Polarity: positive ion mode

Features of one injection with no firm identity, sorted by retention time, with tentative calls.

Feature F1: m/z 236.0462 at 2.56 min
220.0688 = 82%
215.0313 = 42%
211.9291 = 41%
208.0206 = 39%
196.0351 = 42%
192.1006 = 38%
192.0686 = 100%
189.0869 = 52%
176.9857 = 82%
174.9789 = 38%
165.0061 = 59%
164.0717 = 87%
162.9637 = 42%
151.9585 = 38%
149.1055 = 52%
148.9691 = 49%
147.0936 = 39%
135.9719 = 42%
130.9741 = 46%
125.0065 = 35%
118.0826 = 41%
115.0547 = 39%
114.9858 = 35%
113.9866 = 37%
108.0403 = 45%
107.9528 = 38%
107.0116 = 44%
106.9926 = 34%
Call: No confident match or formula.

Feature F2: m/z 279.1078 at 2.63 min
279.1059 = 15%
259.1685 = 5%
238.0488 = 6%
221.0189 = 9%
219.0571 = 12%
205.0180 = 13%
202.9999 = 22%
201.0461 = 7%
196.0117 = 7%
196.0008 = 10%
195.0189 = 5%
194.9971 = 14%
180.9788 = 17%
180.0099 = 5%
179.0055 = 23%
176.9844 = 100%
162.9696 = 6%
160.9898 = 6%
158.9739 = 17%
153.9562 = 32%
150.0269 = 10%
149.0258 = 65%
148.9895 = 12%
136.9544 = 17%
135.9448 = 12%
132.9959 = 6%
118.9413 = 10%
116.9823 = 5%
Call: Likely metal adduct ion.

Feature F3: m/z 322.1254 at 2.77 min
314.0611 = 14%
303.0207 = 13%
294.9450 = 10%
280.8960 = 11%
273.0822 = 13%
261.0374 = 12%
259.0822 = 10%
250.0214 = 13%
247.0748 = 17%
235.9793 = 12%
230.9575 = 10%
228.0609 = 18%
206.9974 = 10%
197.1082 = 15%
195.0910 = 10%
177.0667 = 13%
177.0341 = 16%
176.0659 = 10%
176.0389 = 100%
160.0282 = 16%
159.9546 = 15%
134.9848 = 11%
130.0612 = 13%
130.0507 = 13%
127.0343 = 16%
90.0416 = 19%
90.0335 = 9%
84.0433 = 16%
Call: Candidate ion formulas, none certain: C15H20N3O3S+ (score 0.23, explains 69%).

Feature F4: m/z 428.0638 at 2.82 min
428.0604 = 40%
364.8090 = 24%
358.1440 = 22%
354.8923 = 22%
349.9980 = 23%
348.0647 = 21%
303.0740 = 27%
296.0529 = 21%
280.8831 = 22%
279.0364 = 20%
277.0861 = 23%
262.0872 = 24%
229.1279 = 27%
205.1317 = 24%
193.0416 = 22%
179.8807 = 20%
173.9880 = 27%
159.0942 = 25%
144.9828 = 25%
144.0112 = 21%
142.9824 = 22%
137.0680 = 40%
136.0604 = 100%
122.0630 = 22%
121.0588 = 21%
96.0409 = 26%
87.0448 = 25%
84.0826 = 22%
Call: Small ions: 87.0448 C4H7O2+, 84.0826 C5H10N+.

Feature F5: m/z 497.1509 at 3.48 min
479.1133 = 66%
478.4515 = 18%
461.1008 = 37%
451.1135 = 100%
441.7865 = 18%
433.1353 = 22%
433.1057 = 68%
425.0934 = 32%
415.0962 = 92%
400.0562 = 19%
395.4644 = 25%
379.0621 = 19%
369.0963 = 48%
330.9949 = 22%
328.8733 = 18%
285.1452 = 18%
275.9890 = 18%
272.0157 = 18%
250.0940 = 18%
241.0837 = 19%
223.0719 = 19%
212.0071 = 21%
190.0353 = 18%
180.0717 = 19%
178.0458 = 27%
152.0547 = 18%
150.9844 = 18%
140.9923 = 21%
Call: Precursor loses CH2O2 + H2O to 433.1353.

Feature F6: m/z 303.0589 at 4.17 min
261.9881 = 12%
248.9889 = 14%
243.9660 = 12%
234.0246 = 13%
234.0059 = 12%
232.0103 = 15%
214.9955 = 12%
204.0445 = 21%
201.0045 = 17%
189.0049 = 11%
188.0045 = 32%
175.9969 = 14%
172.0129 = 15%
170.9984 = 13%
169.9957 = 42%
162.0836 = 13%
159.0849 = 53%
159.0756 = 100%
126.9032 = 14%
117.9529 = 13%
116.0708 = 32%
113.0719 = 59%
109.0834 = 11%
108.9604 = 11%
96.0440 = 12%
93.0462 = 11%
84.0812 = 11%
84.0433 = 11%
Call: Small ions: 116.0708 C5H10NO2+, 113.0719 C5H9N2O+, 84.0812 C5H10N+.

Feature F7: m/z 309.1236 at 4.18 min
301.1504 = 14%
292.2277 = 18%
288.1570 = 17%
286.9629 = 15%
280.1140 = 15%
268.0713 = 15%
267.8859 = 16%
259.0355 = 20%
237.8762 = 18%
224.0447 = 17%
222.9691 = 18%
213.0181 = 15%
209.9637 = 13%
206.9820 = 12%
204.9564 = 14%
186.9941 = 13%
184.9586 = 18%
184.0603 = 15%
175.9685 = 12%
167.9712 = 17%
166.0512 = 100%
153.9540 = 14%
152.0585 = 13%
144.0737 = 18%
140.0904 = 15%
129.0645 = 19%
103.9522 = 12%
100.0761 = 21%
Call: The ion is C16H18N2NaO3+. This ion alone may not settle the call. Much of the strong signal is not assigned to this ion.

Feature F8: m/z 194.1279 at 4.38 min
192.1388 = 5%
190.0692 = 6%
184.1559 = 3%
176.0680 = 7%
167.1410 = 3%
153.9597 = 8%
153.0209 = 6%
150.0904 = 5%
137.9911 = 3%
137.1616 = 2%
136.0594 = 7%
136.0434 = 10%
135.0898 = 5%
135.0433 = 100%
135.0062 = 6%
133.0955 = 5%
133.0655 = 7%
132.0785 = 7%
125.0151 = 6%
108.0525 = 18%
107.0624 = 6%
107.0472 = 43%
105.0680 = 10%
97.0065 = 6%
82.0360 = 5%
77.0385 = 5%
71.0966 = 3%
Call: Best ion formula, uncertain: C10H16N3O+. The call may need more than this one scan.

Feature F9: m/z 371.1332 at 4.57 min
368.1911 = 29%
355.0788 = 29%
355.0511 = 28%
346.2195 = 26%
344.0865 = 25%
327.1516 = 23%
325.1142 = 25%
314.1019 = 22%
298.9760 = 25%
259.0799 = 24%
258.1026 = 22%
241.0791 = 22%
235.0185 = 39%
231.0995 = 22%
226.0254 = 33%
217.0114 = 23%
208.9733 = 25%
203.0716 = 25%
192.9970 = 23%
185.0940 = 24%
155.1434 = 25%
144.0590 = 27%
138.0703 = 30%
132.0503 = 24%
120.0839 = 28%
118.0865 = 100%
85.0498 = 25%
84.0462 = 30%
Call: Small ions: 118.0865 C5H12NO2+, 84.0462 C4H6NO+.

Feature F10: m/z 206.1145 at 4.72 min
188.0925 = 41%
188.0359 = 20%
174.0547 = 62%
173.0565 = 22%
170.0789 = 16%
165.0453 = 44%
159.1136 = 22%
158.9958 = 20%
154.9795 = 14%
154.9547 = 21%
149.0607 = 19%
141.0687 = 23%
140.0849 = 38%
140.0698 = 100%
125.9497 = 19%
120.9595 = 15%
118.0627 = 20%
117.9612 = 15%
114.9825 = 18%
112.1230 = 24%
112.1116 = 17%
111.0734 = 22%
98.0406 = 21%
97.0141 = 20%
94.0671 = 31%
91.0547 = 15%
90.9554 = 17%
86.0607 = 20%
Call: Small ions: 112.1116 C7H14N+, 86.0607 C4H8NO+.

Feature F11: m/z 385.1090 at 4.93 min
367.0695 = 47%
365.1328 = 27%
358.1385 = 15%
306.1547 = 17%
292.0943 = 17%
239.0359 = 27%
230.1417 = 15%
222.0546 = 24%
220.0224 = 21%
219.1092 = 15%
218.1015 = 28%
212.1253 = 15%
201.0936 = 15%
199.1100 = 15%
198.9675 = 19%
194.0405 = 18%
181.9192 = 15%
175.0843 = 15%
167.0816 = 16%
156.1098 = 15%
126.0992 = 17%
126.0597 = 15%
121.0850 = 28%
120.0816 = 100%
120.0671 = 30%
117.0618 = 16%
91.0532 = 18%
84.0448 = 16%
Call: Candidate ion formulas, none certain: C16H21N2O7S+ (score 0.09, explains 82%).

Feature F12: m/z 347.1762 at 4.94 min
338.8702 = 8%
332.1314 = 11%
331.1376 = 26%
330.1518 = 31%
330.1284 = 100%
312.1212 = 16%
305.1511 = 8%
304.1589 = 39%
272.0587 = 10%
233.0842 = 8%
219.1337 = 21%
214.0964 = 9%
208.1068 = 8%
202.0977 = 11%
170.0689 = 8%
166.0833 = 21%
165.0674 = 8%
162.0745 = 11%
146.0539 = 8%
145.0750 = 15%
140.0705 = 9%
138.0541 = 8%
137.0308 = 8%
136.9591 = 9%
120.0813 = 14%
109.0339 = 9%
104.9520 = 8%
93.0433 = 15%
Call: No annotation.

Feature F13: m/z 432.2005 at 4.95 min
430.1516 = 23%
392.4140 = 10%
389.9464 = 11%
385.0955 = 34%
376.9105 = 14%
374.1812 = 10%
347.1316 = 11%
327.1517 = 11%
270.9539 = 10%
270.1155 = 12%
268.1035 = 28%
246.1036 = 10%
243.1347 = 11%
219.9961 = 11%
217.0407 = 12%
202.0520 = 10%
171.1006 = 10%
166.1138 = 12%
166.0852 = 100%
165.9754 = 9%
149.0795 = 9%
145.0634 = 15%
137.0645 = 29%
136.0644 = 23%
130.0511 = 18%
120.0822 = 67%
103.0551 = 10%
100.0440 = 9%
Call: Unknown.

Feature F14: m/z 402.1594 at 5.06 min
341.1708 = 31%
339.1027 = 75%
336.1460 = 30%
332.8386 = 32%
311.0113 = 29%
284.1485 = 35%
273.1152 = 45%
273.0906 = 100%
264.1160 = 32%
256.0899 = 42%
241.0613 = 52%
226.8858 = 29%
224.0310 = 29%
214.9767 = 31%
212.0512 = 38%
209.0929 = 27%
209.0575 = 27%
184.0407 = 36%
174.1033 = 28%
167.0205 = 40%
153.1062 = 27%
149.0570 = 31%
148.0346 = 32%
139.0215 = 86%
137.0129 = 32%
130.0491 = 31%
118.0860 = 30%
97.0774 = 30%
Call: Precursor loses C5H7NO3 to 273.1152. Small ions: 118.0860 C5H12NO2+, 97.0774 C5H9N2+.

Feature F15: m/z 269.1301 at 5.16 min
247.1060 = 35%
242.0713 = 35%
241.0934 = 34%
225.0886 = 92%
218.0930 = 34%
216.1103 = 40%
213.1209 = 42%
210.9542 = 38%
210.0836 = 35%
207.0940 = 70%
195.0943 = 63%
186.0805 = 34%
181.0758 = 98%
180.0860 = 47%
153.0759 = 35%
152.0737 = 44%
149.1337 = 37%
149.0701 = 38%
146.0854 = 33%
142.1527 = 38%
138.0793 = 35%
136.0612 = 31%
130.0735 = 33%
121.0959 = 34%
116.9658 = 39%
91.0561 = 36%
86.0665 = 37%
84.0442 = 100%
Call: Best ion formula, uncertain: C16H17N2O2+. Much of the strong signal is not assigned to this ion.
